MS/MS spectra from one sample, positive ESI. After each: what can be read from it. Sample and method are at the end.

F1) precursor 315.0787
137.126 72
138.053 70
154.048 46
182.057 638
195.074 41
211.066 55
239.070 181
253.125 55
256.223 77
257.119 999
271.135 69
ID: Ion formula C10H16N2NaO8+; adduct and structure open. This scan alone may not settle the call. Some main peaks are unassigned, so the spectrum may be mixed. It comes off at 2.4 min.

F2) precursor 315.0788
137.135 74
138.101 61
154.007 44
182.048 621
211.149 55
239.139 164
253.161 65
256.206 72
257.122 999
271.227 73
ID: Best ion formula, uncertain: C10H16N2NaO8+. This scan alone may not settle the call. Some main peaks are unassigned, so the spectrum may be mixed. It comes off at 2.3 min.

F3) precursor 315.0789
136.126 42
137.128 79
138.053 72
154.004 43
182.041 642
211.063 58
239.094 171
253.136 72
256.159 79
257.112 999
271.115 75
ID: Best ion formula, uncertain: C10H16N2NaO8+. This scan alone may not settle the call. Some main peaks are unassigned, so the spectrum may be mixed. It comes off at 2.4 min.

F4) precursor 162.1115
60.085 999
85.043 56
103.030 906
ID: Ion formula C7H16NO3+; adduct and structure open. This scan alone may not settle the call. Some main peaks are unassigned, so the spectrum may be mixed. It comes off at 2.2 min.

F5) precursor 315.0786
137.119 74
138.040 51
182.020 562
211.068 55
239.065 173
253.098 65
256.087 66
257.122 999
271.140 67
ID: Best ion formula, uncertain: C10H16N2NaO8+. This scan alone may not settle the call. Some main peaks are unassigned, so the spectrum may be mixed. It comes off at 2.2 min.

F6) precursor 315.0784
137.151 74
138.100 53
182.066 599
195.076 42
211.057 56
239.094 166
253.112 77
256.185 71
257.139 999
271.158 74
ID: Best ion formula, uncertain: C10H16N2NaO8+. This scan alone may not settle the call. Some main peaks are unassigned, so the spectrum may be mixed. It comes off at 2.1 min.

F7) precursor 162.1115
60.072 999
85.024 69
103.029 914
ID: Best ion formula, uncertain: C7H16NO3+. Some main peaks are unassigned, so the spectrum may be mixed. It comes off at 2.2 min.

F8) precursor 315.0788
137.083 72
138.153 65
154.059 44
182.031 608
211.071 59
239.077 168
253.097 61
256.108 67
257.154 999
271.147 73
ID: Ion formula C10H16N2NaO8+; adduct and structure open. This scan alone may not settle the call. Some main peaks are unassigned, so the spectrum may be mixed. It comes off at 2.2 min.

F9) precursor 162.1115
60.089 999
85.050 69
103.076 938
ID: Best ion formula, uncertain: C7H16NO3+. Some main peaks are unassigned, so the spectrum may be mixed. It comes off at 2.2 min.

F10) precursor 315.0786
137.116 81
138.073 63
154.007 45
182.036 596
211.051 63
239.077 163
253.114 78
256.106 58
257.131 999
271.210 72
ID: Best ion formula, uncertain: C10H16N2NaO8+. This scan alone may not settle the call. Some main peaks are unassigned, so the spectrum may be mixed. It comes off at 2.2 min.

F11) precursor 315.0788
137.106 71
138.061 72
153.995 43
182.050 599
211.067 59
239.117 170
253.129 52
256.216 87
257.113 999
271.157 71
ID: Ion formula C10H16N2NaO8+; adduct and structure open. This scan alone may not settle the call. Some main peaks are unassigned, so the spectrum may be mixed. It comes off at 2.3 min.

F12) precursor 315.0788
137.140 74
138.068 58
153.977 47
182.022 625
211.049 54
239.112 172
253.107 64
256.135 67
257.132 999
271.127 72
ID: Ion formula C10H16N2NaO8+; adduct and structure open. This scan alone may not settle the call. Some main peaks are unassigned, so the spectrum may be mixed. It comes off at 2.4 min.

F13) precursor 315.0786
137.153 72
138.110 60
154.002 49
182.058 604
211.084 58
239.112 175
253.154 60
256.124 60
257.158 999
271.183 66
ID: Best ion formula, uncertain: C10H16N2NaO8+. This scan alone may not settle the call. Some main peaks are unassigned, so the spectrum may be mixed. It comes off at 2.4 min.

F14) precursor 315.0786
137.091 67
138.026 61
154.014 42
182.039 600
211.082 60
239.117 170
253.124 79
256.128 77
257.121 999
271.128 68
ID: Best ion formula, uncertain: C10H16N2NaO8+. This scan alone may not settle the call. Some main peaks are unassigned, so the spectrum may be mixed. It comes off at 2.2 min.

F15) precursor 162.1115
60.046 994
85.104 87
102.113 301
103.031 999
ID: Best ion formula, uncertain: C7H16NO3+. This scan alone may not settle the call. Some main peaks are unassigned, so the spectrum may be mixed. It comes off at 2.2 min.

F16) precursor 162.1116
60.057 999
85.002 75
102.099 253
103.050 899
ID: Best ion formula, uncertain: C7H16NO3+. This scan alone may not settle the call. Some main peaks are unassigned, so the spectrum may be mixed. It comes off at 2.3 min.

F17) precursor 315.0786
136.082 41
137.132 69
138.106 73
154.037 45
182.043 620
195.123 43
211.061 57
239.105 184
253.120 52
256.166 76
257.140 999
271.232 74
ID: Best ion formula, uncertain: C10H16N2NaO8+. This scan alone may not settle the call. Some main peaks are unassigned, so the spectrum may be mixed. It comes off at 2.3 min.

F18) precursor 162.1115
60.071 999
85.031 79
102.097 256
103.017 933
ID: Best ion formula, uncertain: C7H16NO3+. This scan alone may not settle the call. Some main peaks are unassigned, so the spectrum may be mixed. It comes off at 2.2 min.

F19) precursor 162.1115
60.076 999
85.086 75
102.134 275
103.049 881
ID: Best ion formula, uncertain: C7H16NO3+. This scan alone may not settle the call. Some main peaks are unassigned, so the spectrum may be mixed. It comes off at 2.1 min.

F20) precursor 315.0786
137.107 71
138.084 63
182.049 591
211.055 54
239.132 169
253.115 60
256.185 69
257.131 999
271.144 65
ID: Best ion formula, uncertain: C10H16N2NaO8+. This scan alone may not settle the call. Some main peaks are unassigned, so the spectrum may be mixed. It comes off at 2.2 min.

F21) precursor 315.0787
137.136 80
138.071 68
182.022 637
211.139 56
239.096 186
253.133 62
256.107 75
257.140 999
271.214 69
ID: Ion formula C10H16N2NaO8+; adduct and structure open. This scan alone may not settle the call. Some main peaks are unassigned, so the spectrum may be mixed. It comes off at 2.3 min.

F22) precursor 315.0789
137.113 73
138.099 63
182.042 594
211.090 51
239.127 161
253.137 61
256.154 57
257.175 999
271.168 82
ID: Best ion formula, uncertain: C10H16N2NaO8+. This scan alone may not settle the call. Some main peaks are unassigned, so the spectrum may be mixed. It comes off at 2.3 min.

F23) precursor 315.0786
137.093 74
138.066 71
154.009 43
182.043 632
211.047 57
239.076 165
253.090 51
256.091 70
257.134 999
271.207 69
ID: Best ion formula, uncertain: C10H16N2NaO8+. This scan alone may not settle the call. Some main peaks are unassigned, so the spectrum may be mixed. It comes off at 2.2 min.

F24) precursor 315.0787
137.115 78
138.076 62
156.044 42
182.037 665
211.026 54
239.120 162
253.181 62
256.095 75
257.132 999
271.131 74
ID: Best ion formula, uncertain: C10H16N2NaO8+. This scan alone may not settle the call. Some main peaks are unassigned, so the spectrum may be mixed. It comes off at 2.2 min.

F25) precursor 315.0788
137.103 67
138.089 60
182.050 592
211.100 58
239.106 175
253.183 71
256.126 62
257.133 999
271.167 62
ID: Best ion formula, uncertain: C10H16N2NaO8+. This scan alone may not settle the call. Some main peaks are unassigned, so the spectrum may be mixed. It comes off at 2.3 min.

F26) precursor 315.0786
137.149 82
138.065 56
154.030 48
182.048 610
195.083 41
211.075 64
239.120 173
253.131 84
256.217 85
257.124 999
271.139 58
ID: Best ion formula, uncertain: C10H16N2NaO8+. This scan alone may not settle the call. Some main peaks are unassigned, so the spectrum may be mixed. It comes off at 2.2 min.

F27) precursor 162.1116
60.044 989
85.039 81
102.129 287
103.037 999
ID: Best ion formula, uncertain: C7H16NO3+. This scan alone may not settle the call. Some main peaks are unassigned, so the spectrum may be mixed. It comes off at 2.2 min.

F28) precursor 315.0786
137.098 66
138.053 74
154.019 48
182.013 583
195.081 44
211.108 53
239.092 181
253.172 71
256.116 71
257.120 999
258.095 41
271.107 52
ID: Best ion formula, uncertain: C10H16N2NaO8+. This scan alone may not settle the call. Some main peaks are unassigned, so the spectrum may be mixed. It comes off at 2.3 min.

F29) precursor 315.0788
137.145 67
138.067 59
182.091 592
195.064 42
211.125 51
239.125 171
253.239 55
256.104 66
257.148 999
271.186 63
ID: Best ion formula, uncertain: C10H16N2NaO8+. This scan alone may not settle the call. Some main peaks are unassigned, so the spectrum may be mixed. It comes off at 2.4 min.

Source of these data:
Organism or sample type: Homo sapiens
Instrument: LTQ Orbitrap Velos (Thermo Scientific)
Study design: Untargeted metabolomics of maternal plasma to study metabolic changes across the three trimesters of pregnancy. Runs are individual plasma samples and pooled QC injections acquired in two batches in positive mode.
Run details: material: maternal plasma
Data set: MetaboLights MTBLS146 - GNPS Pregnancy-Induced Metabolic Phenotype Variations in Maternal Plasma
Tags: Homo sapiens
MassIVE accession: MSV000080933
